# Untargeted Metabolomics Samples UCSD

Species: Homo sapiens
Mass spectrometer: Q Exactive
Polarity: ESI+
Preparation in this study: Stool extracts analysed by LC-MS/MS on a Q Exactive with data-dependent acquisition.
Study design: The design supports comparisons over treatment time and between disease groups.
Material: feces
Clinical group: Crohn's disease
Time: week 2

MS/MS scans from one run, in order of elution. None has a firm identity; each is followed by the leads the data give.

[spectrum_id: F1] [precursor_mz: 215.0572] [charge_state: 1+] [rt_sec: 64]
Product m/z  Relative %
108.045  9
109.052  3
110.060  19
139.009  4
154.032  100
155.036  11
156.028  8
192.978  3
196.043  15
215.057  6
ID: Tentatively N-(4-hydroxy-3-methylsulfinylphenyl)acetamide, CC(=O)Nc1ccc(O)c(S(C)=O)c1 (C9H11NO3S, [M+H]+). What was isolated is the M+1 isotope of that ion.

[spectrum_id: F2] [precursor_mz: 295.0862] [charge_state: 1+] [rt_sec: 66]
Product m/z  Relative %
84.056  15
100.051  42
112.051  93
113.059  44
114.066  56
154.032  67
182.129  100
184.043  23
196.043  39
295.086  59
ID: Low-mass fragments fit 114.066 C4H8N3O+, 112.051 C4H6N3O+, 100.051 C3H6N3O+, 84.056 C3H6N3+.

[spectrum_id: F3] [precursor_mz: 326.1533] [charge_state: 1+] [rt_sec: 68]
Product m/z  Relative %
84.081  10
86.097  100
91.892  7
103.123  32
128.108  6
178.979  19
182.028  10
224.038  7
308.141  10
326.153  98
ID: C15H24N3O3S+; most likely C15H23N3O3S as [M+H]+. No structure assigned. This scan alone may not settle the call.
Peaks: 326.153 = precursor; 224.038 = C10H10NO3S+; 182.028 = C8H8NO2S+; 128.108 = C7H14NO+; 103.123 = C5H15N2+; 86.097 = C5H12N+; 84.081 = C5H10N+

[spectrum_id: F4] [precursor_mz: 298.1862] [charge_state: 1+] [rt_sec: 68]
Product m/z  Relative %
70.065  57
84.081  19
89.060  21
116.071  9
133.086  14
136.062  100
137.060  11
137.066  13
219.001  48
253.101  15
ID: The ion is C12H28NO7+. This scan alone may not settle the call.

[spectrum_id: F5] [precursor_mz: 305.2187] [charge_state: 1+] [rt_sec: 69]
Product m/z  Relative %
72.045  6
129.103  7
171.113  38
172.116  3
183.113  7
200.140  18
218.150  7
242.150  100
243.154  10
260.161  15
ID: Ion formula probably C13H29N4O4+.
Peaks: 260.161 = C11H22N3O4+ loss of C2H7N; 242.150 = C11H20N3O3+ loss of C2H9NO; 218.150 = C9H20N3O3+ loss of C4H9NO; 200.140 = C9H18N3O2+; 171.113 = C8H15N2O2+; 129.103 = C6H13N2O+; 72.045 = C3H6NO+

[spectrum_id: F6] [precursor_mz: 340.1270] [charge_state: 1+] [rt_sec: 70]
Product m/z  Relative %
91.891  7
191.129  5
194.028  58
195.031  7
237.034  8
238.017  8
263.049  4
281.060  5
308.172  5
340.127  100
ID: The ion is C16H19N3NaO4+. This ion alone may not settle the call.

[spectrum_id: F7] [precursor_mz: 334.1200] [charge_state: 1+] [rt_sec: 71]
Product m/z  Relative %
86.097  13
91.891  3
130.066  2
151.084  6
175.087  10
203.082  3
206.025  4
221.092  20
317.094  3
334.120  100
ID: Neutral losses: NH3 to 317.094. Low-mass fragments fit 130.066 C9H8N+, 86.097 C5H12N+. Often a marker: 86.097 (leucine or isoleucine immonium); isomers are possible. Ranked ion formulas (unconfirmed): C14H21N3NaO3S+ 0.31.

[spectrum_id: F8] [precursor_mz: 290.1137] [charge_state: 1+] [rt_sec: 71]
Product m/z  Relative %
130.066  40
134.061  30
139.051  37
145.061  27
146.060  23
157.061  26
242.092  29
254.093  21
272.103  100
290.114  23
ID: Tentatively O=C1NC(CO)C(=O)N2C1CC1(O)c3ccccc3NC21 or a related isomer (C14H15N3O4, [M+H]+). Class: Indoles and derivatives.
Candidates for C14H15N3O4 [M+H]+, with the chance of each: O=C1NC(CO)C(=O)N2C1CC1(O)c3ccccc3NC21 (0.38); not listed (0.62)
Peaks: 290.114 = precursor; 272.103 = C14H14N3O3+ loss of H2O; 254.093 = C14H12N3O2+ loss of 2 H2O; 242.092 = C13H12N3O2+ loss of CH4O2; 157.061 = C6H9N2O3+; 146.060 = C9H8NO+; 145.061 = C5H9N2O3+; 139.051 = C6H7N2O2+; 134.061 = C8H8NO+; 130.066 = C9H8N+

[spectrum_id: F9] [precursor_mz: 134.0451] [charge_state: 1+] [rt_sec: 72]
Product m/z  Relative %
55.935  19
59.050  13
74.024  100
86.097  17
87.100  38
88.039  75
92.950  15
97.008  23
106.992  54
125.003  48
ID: The ion is C4H8NO4+. Possibly formed in the source. Some main peaks are unassigned, so the spectrum may be mixed.

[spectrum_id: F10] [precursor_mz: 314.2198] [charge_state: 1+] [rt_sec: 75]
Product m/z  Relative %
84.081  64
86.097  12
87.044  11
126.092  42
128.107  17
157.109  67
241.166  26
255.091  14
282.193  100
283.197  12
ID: Neutral losses: CH4O to 282.193. Low-mass fragments fit 157.109 C6H13N4O+, 128.107 C7H14NO+, 126.092 C7H12NO+, 87.044 C4H7O2+, 86.097 C5H12N+, 84.081 C5H10N+. Often a marker: 84.081 (lysine or pipecolate immonium); isomers are possible.

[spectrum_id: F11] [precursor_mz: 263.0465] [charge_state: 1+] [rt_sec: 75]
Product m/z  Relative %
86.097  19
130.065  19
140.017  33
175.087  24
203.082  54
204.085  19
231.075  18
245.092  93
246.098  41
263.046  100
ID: Unknown.

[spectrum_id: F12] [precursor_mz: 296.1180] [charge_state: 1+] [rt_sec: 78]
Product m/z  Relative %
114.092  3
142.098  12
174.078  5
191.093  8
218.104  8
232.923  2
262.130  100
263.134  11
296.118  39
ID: Neutral losses: H2S to 262.130. Ranked ion formulas (unconfirmed): C12H18N5O2S+ 0.82. Top candidate: [M+H]+ of C12H17N5O2S. Assuming C12H18N5O2S+: fragment formulas: 262.130 C12H16N5O2+, 218.104 C10H12N5O+, 191.093 C9H11N4O+, 174.078 C8H8N5+, 142.098 C6H12N3O+.

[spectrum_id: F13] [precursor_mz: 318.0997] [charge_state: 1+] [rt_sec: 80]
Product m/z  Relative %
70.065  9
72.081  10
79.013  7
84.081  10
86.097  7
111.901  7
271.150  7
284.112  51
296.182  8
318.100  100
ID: Neutral losses: H2S to 284.112. Low-mass fragments fit 86.097 C5H12N+, 84.081 C5H10N+, 72.081 C4H10N+, 70.065 C4H8N+. Often a marker: 84.081 (lysine or pipecolate immonium), 70.065 (proline immonium); isomers are possible.

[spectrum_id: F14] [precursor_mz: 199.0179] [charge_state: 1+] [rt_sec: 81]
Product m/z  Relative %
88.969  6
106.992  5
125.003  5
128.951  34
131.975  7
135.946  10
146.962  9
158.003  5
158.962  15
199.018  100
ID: Reads as inorganic or metal-containing ion.

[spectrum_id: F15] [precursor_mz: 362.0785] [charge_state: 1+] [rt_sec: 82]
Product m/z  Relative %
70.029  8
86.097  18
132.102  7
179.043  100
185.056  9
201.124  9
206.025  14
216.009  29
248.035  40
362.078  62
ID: Ion formula probably C14H17N3NaO5S+. This ion alone may not settle the call.
Peaks: 362.078 = precursor; 248.035 = C10H11NNaO3S+; 216.009 = C9H7NNaO2S+; 185.056 = C7H9N2O4+; 179.043 = C6H8N2NaO3+; 132.102 = C6H14NO2+; 86.097 = C5H12N+; 70.029 = C3H4NO+

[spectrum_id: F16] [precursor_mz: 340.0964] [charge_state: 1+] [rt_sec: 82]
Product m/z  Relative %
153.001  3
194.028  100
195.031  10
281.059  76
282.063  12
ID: Ion formula probably C14H18N3O5S+.
Peaks: 281.059 = C12H13N2O4S+ loss of C2H5NO; 194.028 = C9H8NO2S+

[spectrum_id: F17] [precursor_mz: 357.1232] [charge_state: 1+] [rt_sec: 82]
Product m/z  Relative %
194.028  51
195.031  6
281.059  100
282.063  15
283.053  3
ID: Ion formula probably C14H21N4O5S+. This ion alone may not settle the call.
Peaks: 281.059 = C12H13N2O4S+ loss of C2H8N2O; 194.028 = C9H8NO2S+

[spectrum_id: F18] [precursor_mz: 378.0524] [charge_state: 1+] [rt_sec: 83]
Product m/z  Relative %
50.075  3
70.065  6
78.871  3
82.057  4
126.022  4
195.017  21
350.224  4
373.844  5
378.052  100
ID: Ion formula probably C14H17KN3O5S+. This ion alone may not settle the call.
Peaks: 378.052 = precursor; 195.017 = C6H8KN2O3+; 126.022 = C2H8NO3S+; 70.065 = C4H8N+

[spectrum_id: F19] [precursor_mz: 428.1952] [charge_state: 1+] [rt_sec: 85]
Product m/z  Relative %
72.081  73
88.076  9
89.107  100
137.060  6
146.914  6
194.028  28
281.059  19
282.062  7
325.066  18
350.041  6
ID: Low-mass fragments fit 137.060 C8H9O2+, 89.107 C4H13N2+, 88.076 C4H10NO+, 72.081 C4H10N+.

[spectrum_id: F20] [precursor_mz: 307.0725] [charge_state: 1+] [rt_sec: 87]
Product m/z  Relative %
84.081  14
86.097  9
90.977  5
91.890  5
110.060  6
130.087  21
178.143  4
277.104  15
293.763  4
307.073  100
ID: Low-mass fragments fit 130.087 C6H12NO2+, 110.060 C6H8NO+, 86.097 C5H12N+, 84.081 C5H10N+. Often a marker: 86.097 (leucine or isoleucine immonium), 84.081 (lysine or pipecolate immonium); isomers are possible.

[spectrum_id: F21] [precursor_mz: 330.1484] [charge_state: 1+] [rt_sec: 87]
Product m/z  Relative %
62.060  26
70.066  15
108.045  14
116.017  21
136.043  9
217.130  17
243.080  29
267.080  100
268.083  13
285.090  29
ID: Ion formula probably C14H24N3O4S+.
Peaks: 285.090 = C12H17N2O4S+ loss of C2H7N; 267.080 = C12H15N2O3S+ loss of C2H9NO; 243.080 = C10H15N2O3S+ loss of C4H9NO; 136.043 = C4H10NO2S+; 116.017 = C4H6NOS+; 108.045 = C6H6NO+; 70.066 = C4H8N+; 62.060 = C2H8NO+

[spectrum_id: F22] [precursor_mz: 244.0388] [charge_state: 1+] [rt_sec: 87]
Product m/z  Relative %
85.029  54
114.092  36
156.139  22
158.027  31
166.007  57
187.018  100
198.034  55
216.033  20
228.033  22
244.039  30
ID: Neutral losses: CH2O2 to 198.034. Ranked ion formulas (unconfirmed): C8H10N3O4S+ 0.94. Top candidate: [M+H]+ of C8H9N3O4S. Assuming C8H10N3O4S+: main product ions: 198.034 C7H8N3O2S+, 187.018 C6H7N2O3S+, 166.007 C6H4N3OS+, 158.027 C6H8NO2S+, 85.029 C4H5O2+.

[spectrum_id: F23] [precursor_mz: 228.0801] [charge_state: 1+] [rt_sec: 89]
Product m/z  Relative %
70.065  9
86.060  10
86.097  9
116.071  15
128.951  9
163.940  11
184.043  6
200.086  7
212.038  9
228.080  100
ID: Neutral losses: CO to 200.086. Low-mass fragments fit 116.071 C5H10NO2+, 86.097 C5H12N+, 86.060 C4H8NO+, 70.065 C4H8N+. Often a marker: 86.097 (leucine or isoleucine immonium), 70.065 (proline immonium); isomers are possible.

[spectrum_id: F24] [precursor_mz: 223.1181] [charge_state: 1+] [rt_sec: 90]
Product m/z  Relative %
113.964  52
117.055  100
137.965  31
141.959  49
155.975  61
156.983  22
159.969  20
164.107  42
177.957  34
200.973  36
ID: Low-mass fragments fit 117.055 C5H9O3+.

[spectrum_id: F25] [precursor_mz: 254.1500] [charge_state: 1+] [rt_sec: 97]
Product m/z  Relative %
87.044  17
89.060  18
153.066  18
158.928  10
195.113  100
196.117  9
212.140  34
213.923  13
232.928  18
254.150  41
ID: Ion formula probably C12H20N3O3+. This ion alone may not settle the call.
Peaks: 254.150 = precursor; 212.140 = C10H18N3O2+ loss of C2H2O; 195.113 = C10H15N2O2+ loss of C2H5NO; 153.066 = C7H9N2O2+; 87.044 = C4H7O2+

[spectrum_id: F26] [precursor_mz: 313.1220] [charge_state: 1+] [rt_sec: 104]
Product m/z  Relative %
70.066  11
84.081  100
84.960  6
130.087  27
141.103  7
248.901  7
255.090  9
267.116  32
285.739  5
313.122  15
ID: C14H21N2O4S+; most likely C14H20N2O4S as [M+H]+. No structure assigned.
Peaks: 313.122 = precursor; 267.116 = C13H19N2O2S+ loss of CH2O2; 141.103 = C7H13N2O+; 130.087 = C6H12NO2+; 84.081 = C5H10N+; 70.066 = C4H8N+

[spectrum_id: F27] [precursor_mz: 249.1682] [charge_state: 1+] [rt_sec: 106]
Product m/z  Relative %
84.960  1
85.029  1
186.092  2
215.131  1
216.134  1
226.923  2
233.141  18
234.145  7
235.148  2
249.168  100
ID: The ion is C15H22NO2+. What was isolated is the M+1 isotope of that ion.

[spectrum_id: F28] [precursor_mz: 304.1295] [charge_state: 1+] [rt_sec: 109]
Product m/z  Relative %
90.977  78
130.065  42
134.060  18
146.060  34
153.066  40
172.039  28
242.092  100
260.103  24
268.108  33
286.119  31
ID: C15H18N3O4+; most likely C15H17N3O4 as [M+H]+. No structure assigned.
Peaks: 286.119 = C15H16N3O3+ loss of H2O; 268.108 = C15H14N3O2+ loss of 2 H2O; 260.103 = C13H14N3O3+ loss of C2H4O; 242.092 = C13H12N3O2+ loss of C2H6O2; 172.039 = C10H6NO2+; 153.066 = C7H9N2O2+; 146.060 = C9H8NO+; 134.060 = C8H8NO+; 130.065 = C9H8N+

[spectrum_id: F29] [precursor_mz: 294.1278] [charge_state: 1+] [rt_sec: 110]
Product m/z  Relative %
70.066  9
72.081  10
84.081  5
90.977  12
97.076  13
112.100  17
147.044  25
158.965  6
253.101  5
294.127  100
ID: Low-mass fragments fit 97.076 C5H9N2+, 84.081 C5H10N+, 72.081 C4H10N+, 70.066 C4H8N+. Often a marker: 84.081 (lysine or pipecolate immonium), 70.066 (proline immonium); isomers are possible. Ranked ion formulas (unconfirmed): C14H20N3O2S+ 0.21.

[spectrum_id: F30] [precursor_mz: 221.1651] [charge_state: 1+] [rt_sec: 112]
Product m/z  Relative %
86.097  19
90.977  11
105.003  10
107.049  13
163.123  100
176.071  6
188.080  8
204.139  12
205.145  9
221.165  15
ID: C13H21N2O+; most likely C13H20N2O as [M+H]+. No structure assigned. This scan alone may not settle the call.
Candidates for C13H20N2O [M+H]+, with the chance of each: N-(5-aminopentyl)-2-phenylacetamide, NCCCCCNC(=O)Cc1ccccc1 (in silico) (0.20); not listed (0.80)
Peaks: 221.165 = precursor; 204.139 = C13H18NO+ loss of NH3; 163.123 = C10H15N2+ loss of C3H6O; 107.049 = C7H7O+; 86.097 = C5H12N+
